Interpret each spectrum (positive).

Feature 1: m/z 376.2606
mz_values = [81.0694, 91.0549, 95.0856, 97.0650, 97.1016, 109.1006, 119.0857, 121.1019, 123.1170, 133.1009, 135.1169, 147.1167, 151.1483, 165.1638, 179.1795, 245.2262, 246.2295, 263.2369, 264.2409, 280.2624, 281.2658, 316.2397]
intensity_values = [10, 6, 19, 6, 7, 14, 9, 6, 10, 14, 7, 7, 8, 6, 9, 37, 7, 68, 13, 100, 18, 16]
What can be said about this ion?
Mass differences fit C2H4O2 to 316.2397. By mass alone: 165.1638 C12H21+, 151.1483 C11H19+, 147.1167 C11H15+, 135.1169 C10H15+, 133.1009 C10H13+, 123.1170 C9H15+, 119.0857 C9H11+, 109.1006 C8H13+, 97.1016 C7H13+, 97.0650 C6H9O+, 95.0856 C7H11+, 81.0694 C6H9+. No confident formula. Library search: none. Eluted at 1991 s.

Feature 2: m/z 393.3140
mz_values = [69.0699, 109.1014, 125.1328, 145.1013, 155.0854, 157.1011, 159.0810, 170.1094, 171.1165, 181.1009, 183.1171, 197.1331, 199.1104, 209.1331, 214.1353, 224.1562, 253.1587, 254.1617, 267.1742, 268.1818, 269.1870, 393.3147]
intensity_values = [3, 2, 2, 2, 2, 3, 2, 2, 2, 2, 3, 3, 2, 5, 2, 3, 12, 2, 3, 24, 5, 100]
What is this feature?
Tentatively Ergosta-4,6,8(14),22-tetraen-3-one, CC(C)C(C)C=CC(C)C1CCC2=C3C=CC4=CC(=O)CCC4(C)C3CCC21C (C28H40O, [M+H]+). This scan alone may not settle the call. Confidence 0.61. Eluted at 1977 s.
Annotated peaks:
- 393.3147 C28H41O+ precursor
- 268.1818 C19H24O+•
- 267.1742 C19H23O+ (C9H18 lost)
- 253.1587 C18H21O+ (C10H20 lost)
- 224.1562 C17H20+•
- 209.1331 C16H17+ (C12H24O lost)
- 197.1331 C15H17+ (C13H24O lost)
- 183.1171 C14H15+
- 181.1009 C14H13+
- 171.1165 C13H15+
- 159.0810 C11H11O+
- 157.1011 C12H13+
- 155.0854 C12H11+
- 145.1013 C11H13+
- 125.1328 C9H17+
- 109.1014 C8H13+
- 69.0699 C5H9+
Ranked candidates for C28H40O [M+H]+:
- Ergosta-4,6,8(14),22-tetraen-3-one, CC(C)C(C)C=CC(C)C1CCC2=C3C=CC4=CC(=O)CCC4(C)C3CCC21C 0.61
- other 0.39

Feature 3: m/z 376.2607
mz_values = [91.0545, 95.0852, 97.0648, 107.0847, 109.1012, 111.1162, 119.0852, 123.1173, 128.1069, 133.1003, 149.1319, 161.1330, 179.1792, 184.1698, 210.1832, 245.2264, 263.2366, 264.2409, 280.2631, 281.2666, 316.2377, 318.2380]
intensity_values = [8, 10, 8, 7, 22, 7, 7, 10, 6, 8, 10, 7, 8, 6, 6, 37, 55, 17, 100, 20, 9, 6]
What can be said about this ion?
By mass alone: 161.1330 C12H17+, 128.1069 C7H14NO+, 123.1173 C9H15+, 119.0852 C9H11+, 109.1012 C8H13+, 97.0648 C6H9O+, 95.0852 C7H11+, 91.0545 C7H7+. No confident formula. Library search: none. Eluted at 1989 s.

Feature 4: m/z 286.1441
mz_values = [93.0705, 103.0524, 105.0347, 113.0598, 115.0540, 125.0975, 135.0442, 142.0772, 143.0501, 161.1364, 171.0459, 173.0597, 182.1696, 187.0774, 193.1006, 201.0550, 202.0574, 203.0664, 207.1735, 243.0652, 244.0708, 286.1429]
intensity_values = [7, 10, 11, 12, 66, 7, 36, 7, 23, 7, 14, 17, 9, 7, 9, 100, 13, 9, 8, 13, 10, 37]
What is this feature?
Ion formula C17H20NO3+; adduct and structure open. Class: Benzodioxoles. This scan alone may not settle the call. Confidence 0.96. Eluted at 1982 s.
Annotated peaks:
- 286.1429 C17H20NO3+ precursor
- 201.0550 C12H9O3+ (C5H11N lost)
- 193.1006 C15H13+ (C2H7NO3 lost)
- 173.0597 C11H9O2+ (C6H11NO lost)
- 143.0501 C10H7O+ (C7H13NO2 lost)
- 135.0442 C8H7O2+ (C9H13NO lost)
- 115.0540 C9H7+ (C8H13NO3 lost)
- 113.0598 C6H9O2+ (C11H11NO lost)
- 93.0705 C7H9+ (C10H11NO3 lost)

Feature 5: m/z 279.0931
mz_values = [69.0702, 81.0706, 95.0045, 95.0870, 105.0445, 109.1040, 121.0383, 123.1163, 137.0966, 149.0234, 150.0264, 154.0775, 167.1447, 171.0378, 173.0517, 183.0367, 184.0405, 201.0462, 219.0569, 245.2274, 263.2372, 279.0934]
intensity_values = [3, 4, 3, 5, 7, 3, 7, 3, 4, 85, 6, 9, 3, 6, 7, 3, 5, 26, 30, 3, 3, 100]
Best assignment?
Tentative composition C18H16OP+. Eluted at 1990 s.

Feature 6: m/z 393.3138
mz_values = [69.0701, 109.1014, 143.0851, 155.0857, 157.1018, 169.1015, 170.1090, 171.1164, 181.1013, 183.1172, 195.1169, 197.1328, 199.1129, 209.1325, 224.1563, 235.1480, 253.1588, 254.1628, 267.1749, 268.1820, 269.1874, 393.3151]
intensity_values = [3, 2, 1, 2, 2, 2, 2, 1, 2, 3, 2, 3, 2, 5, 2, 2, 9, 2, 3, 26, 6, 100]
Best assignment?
Tentatively Ergosta-4,6,8(14),22-tetraen-3-one, CC(C)C(C)C=CC(C)C1CCC2=C3C=CC4=CC(=O)CCC4(C)C3CCC21C (C28H40O, [M+H]+). This scan alone may not settle the call. Confidence 0.50. Eluted at 1984 s.
Annotated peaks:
- 393.3151 C28H41O+ precursor
- 268.1820 C19H24O+•
- 267.1749 C19H23O+ (C9H18 lost)
- 253.1588 C18H21O+ (C10H20 lost)
- 235.1480 C18H19+ (C10H22O lost)
- 209.1325 C16H17+ (C12H24O lost)
- 197.1328 C15H17+ (C13H24O lost)
- 195.1169 C15H15+ (C13H26O lost)
- 183.1172 C14H15+
- 181.1013 C14H13+
- 171.1164 C13H15+
- 169.1015 C13H13+
- 157.1018 C12H13+
- 155.0857 C12H11+
- 143.0851 C11H11+
- 109.1014 C8H13+
- 69.0701 C5H9+
Ranked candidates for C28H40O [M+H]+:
- Ergosta-4,6,8(14),22-tetraen-3-one, CC(C)C(C)C=CC(C)C1CCC2=C3C=CC4=CC(=O)CCC4(C)C3CCC21C 0.50
- other 0.50

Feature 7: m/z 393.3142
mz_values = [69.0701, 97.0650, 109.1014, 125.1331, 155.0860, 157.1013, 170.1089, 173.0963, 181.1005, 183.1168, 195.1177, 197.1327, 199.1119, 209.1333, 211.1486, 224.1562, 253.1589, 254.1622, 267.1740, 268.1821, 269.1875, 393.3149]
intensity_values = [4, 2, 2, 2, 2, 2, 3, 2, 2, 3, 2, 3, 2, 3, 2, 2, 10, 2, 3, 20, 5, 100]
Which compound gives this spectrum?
Ion C28H41O+, likely [M+H]+ of C28H40O; structure open. Confidence 0.75. Eluted at 1974 s.
Annotated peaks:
- 393.3149 C28H41O+ precursor
- 268.1821 C19H24O+•
- 267.1740 C19H23O+ (C9H18 lost)
- 253.1589 C18H21O+ (C10H20 lost)
- 211.1486 C16H19+ (C12H22O lost)
- 209.1333 C16H17+ (C12H24O lost)
- 199.1119 C14H15O+ (C14H26 lost)
- 197.1327 C15H17+ (C13H24O lost)
- 195.1177 C15H15+ (C13H26O lost)
- 183.1168 C14H15+
- 181.1005 C14H13+
- 173.0963 C12H13O+
- 170.1089 C13H14+•
- 157.1013 C12H13+
- 155.0860 C12H11+
- 125.1331 C9H17+
- 109.1014 C8H13+
- 97.0650 C6H9O+
- 69.0701 C5H9+
Ranked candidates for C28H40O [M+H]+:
- Ergosta-4,6,8(14),22-tetraen-3-one, CC(C)C(C)C=CC(C)C1CCC2=C3C=CC4=CC(=O)CCC4(C)C3CCC21C 0.50
- other 0.50

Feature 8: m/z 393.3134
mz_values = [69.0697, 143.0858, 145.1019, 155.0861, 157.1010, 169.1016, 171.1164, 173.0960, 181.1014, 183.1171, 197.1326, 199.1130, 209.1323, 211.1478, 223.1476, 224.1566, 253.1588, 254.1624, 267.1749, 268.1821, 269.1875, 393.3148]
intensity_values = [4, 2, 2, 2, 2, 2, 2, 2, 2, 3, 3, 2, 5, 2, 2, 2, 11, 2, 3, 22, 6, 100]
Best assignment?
Tentatively Ergosta-4,6,8(14),22-tetraen-3-one, CC(C)C(C)C=CC(C)C1CCC2=C3C=CC4=CC(=O)CCC4(C)C3CCC21C (C28H40O, [M+H]+). This scan alone may not settle the call. Confidence 0.60. Eluted at 1978 s.
Annotated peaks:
- 393.3148 C28H41O+ precursor
- 268.1821 C19H24O+•
- 267.1749 C19H23O+ (C9H18 lost)
- 253.1588 C18H21O+ (C10H20 lost)
- 224.1566 C17H20+•
- 223.1476 C17H19+ (C11H22O lost)
- 211.1478 C16H19+ (C12H22O lost)
- 209.1323 C16H17+ (C12H24O lost)
- 197.1326 C15H17+ (C13H24O lost)
- 183.1171 C14H15+
- 181.1014 C14H13+
- 173.0960 C12H13O+
- 171.1164 C13H15+
- 169.1016 C13H13+
- 157.1010 C12H13+
- 155.0861 C12H11+
- 145.1019 C11H13+
- 143.0858 C11H11+
- 69.0697 C5H9+
Ranked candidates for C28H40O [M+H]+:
- Ergosta-4,6,8(14),22-tetraen-3-one, CC(C)C(C)C=CC(C)C1CCC2=C3C=CC4=CC(=O)CCC4(C)C3CCC21C 0.60
- other 0.40

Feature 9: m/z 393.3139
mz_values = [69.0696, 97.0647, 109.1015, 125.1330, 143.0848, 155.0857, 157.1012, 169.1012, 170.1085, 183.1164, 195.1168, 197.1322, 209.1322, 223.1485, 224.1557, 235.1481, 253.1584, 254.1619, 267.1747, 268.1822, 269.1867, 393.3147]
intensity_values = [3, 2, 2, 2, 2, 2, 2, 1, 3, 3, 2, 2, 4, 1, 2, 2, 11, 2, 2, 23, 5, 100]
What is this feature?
Tentatively Ergosta-4,6,8(14),22-tetraen-3-one, CC(C)C(C)C=CC(C)C1CCC2=C3C=CC4=CC(=O)CCC4(C)C3CCC21C (C28H40O, [M+H]+). This scan alone may not settle the call. Confidence 0.52. Eluted at 1985 s.
Annotated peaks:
- 393.3147 C28H41O+ precursor
- 268.1822 C19H24O+•
- 267.1747 C19H23O+ (C9H18 lost)
- 253.1584 C18H21O+ (C10H20 lost)
- 235.1481 C18H19+ (C10H22O lost)
- 223.1485 C17H19+ (C11H22O lost)
- 209.1322 C16H17+ (C12H24O lost)
- 197.1322 C15H17+ (C13H24O lost)
- 195.1168 C15H15+ (C13H26O lost)
- 183.1164 C14H15+
- 170.1085 C13H14+•
- 169.1012 C13H13+
- 157.1012 C12H13+
- 155.0857 C12H11+
- 143.0848 C11H11+
- 125.1330 C9H17+
- 109.1015 C8H13+
- 97.0647 C6H9O+
- 69.0696 C5H9+
Ranked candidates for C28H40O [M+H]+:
- Ergosta-4,6,8(14),22-tetraen-3-one, CC(C)C(C)C=CC(C)C1CCC2=C3C=CC4=CC(=O)CCC4(C)C3CCC21C 0.52
- other 0.48

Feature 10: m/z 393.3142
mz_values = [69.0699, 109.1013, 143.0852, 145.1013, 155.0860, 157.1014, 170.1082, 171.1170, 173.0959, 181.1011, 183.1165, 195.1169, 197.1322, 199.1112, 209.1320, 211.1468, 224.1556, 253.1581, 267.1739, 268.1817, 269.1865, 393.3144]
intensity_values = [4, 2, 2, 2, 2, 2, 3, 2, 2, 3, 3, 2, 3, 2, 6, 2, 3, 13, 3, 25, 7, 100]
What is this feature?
Tentative composition C28H41O+. This scan alone may not settle the call. Confidence 0.88. Eluted at 1991 s.
Annotated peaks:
- 393.3144 C28H41O+ precursor
- 268.1817 C19H24O+•
- 267.1739 C19H23O+ (C9H18 lost)
- 253.1581 C18H21O+ (C10H20 lost)
- 224.1556 C17H20+•
- 209.1320 C16H17+ (C12H24O lost)
- 199.1112 C14H15O+ (C14H26 lost)
- 197.1322 C15H17+ (C13H24O lost)
- 195.1169 C15H15+ (C13H26O lost)
- 183.1165 C14H15+
- 181.1011 C14H13+
- 173.0959 C12H13O+
- 171.1170 C13H15+
- 170.1082 C13H14+•
- 157.1014 C12H13+
- 155.0860 C12H11+
- 145.1013 C11H13+
- 143.0852 C11H11+
- 109.1013 C8H13+
- 69.0699 C5H9+
Ranked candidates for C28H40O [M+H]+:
- Ergosta-4,6,8(14),22-tetraen-3-one, CC(C)C(C)C=CC(C)C1CCC2=C3C=CC4=CC(=O)CCC4(C)C3CCC21C 0.33
- other 0.67

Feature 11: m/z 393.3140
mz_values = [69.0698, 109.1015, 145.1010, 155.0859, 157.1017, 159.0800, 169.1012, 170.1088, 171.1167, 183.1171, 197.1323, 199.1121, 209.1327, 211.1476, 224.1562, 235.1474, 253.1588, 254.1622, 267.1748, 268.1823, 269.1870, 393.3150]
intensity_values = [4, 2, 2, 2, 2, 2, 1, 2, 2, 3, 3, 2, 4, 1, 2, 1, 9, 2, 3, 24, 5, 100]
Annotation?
Tentative composition C28H41O+. This scan alone may not settle the call. Confidence 0.77. Eluted at 1983 s.
Annotated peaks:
- 393.3150 C28H41O+ precursor
- 268.1823 C19H24O+•
- 267.1748 C19H23O+ (C9H18 lost)
- 253.1588 C18H21O+ (C10H20 lost)
- 235.1474 C18H19+ (C10H22O lost)
- 211.1476 C16H19+ (C12H22O lost)
- 209.1327 C16H17+ (C12H24O lost)
- 199.1121 C14H15O+ (C14H26 lost)
- 197.1323 C15H17+ (C13H24O lost)
- 183.1171 C14H15+
- 171.1167 C13H15+
- 169.1012 C13H13+
- 159.0800 C11H11O+
- 157.1017 C12H13+
- 155.0859 C12H11+
- 145.1010 C11H13+
- 109.1015 C8H13+
- 69.0698 C5H9+
Ranked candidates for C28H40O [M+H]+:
- Ergosta-4,6,8(14),22-tetraen-3-one, CC(C)C(C)C=CC(C)C1CCC2=C3C=CC4=CC(=O)CCC4(C)C3CCC21C 0.47
- other 0.53

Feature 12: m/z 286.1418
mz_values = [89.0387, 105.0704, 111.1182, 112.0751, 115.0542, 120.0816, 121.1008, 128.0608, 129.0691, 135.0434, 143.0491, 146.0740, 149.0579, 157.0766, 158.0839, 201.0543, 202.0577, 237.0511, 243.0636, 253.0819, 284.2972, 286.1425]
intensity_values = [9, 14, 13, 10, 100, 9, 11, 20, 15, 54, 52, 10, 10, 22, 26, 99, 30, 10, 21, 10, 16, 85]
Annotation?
Ion formula C17H20NO3+; adduct and structure open. Class: Benzodioxoles. This scan alone may not settle the call. Confidence 0.97. Eluted at 1981 s.
Annotated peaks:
- 286.1425 C17H20NO3+ precursor
- 201.0543 C12H9O3+ (C5H11N lost)
- 143.0491 C10H7O+ (C7H13NO2 lost)
- 135.0434 C8H7O2+ (C9H13NO lost)
- 129.0691 C10H9+ (C7H11NO3 lost)
- 121.1008 C9H13+ (C8H7NO3 lost)
- 120.0816 C8H10N+ (C9H10O3 lost)
- 115.0542 C9H7+ (C8H13NO3 lost)
- 112.0751 C6H10NO+ (C11H10O2 lost)
- 105.0704 C8H9+ (C9H11NO3 lost)
- 89.0387 C7H5+ (C10H15NO3 lost)

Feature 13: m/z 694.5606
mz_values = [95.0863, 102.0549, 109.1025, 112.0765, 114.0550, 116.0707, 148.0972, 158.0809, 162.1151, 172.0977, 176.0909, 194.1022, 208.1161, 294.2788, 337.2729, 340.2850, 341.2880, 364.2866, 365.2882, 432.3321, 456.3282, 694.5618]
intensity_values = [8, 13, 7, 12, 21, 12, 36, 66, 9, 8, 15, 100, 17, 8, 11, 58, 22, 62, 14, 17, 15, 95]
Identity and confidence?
By mass alone: 158.0809 C7H12NO3+, 148.0972 C6H14NO3+, 116.0707 C5H10NO2+, 114.0550 C5H8NO2+, 102.0549 C4H8NO2+. No confident formula. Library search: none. Eluted at 1980 s.

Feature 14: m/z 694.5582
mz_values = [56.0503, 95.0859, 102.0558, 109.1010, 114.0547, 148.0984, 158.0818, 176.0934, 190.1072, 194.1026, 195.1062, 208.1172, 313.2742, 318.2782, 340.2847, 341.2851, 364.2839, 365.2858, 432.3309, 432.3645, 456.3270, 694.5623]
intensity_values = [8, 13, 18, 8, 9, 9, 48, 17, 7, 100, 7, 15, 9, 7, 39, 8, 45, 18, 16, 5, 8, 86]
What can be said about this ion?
By mass alone: 114.0547 C5H8NO2+, 109.1010 C8H13+, 95.0859 C7H11+. No confident formula. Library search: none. Eluted at 1979 s.

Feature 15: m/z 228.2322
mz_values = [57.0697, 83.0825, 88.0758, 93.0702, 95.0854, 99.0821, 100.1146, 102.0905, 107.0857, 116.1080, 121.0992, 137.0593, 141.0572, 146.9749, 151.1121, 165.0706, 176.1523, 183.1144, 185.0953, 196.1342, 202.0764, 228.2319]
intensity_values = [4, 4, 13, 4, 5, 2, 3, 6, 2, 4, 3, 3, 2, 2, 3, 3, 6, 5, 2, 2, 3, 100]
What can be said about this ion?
Tentative composition C14H30NO+. Eluted at 1992 s.

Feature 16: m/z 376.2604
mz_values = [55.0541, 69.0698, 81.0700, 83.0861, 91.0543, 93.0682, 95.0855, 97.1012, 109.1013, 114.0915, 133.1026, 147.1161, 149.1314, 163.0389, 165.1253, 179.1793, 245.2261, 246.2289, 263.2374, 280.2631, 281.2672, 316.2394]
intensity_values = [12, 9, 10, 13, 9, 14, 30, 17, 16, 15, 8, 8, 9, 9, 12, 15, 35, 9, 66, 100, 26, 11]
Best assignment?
Mass differences fit C2H4O2 to 316.2394. By mass alone: 114.0915 C6H12NO+, 109.1013 C8H13+, 97.1012 C7H13+, 95.0855 C7H11+, 91.0543 C7H7+, 83.0861 C6H11+, 81.0700 C6H9+, 69.0698 C5H9+, 55.0541 C4H7+. No confident formula. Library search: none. Eluted at 1987 s.

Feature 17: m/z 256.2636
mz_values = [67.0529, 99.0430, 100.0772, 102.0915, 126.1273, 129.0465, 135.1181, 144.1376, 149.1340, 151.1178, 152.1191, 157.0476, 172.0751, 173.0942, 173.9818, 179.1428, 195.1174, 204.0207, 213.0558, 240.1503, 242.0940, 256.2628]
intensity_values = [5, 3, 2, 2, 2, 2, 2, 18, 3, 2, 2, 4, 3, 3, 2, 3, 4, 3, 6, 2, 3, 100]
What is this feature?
Tentative composition C16H34NO+. This scan alone may not settle the call. Eluted at 1991 s.

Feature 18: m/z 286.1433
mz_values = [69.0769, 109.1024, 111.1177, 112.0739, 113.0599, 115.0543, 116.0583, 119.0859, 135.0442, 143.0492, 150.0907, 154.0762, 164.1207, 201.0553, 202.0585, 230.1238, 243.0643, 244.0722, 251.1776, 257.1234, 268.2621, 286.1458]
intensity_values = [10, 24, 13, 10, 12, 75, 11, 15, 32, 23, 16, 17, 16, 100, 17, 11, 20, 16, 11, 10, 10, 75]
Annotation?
Tentative formulas, best first: C17H20NO3+ 0.61. If right, neutral C17H19NO3, [M+H]+. Assuming C17H20NO3+: assigned ions: 201.0553 C12H9O3+, 150.0907 C9H12NO+, 143.0492 C10H7O+, 135.0442 C8H7O2+, 119.0859 C9H11+, 115.0543 C9H7+, 113.0599 C6H9O2+, 111.1177 C8H15+. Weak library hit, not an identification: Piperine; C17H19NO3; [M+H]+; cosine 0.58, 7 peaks. Eluted at 1979 s.

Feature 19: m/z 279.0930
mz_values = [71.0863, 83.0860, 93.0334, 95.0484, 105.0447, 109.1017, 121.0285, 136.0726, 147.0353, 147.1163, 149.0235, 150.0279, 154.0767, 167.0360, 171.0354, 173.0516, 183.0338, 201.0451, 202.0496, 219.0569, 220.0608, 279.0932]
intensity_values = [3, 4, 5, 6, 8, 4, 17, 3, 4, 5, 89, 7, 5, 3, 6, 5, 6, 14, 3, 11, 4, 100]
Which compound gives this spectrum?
Tentative composition C18H16OP+. Much of the strong signal is not assigned to this ion. Eluted at 1989 s.

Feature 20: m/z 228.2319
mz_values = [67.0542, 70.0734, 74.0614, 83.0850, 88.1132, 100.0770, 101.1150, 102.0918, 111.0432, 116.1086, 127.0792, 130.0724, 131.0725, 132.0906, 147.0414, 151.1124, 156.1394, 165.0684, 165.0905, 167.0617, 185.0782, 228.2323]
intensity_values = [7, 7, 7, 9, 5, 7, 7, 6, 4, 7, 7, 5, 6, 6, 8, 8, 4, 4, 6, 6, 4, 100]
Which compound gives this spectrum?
Tentative composition C14H30NO+. This scan alone may not settle the call. Eluted at 1990 s.

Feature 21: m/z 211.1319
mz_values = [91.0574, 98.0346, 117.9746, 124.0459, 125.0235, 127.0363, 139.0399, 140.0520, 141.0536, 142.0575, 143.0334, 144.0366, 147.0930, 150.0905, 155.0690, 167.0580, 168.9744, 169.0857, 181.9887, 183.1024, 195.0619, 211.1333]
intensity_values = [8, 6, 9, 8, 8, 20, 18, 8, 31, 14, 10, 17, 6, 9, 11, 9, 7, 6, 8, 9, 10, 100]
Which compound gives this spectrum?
Mass differences fit C2H4 to 183.1024, C3H6 to 169.0857, C4H8 to 155.0690. By mass alone: 125.0235 C6H5O3+. No confident formula. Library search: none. Eluted at 1991 s.

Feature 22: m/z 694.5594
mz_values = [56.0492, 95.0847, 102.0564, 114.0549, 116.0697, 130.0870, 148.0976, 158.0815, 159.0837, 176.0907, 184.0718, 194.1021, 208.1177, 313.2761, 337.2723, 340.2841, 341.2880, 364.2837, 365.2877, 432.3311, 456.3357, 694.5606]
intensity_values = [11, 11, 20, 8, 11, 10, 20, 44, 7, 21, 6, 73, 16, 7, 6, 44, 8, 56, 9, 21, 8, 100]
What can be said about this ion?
By mass alone: 158.0815 C7H12NO3+, 114.0549 C5H8NO2+, 56.0492 C3H6N+. No confident formula. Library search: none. Eluted at 1980 s.

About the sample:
Organism or sample type: Stereospermum acuminatissimum
Study design: Dereplication of iridoid-type compounds in an extract of Stereospermum acuminatissimum using GNPS molecular networking.
Title: extraction of irridoids from stereospermum genus.
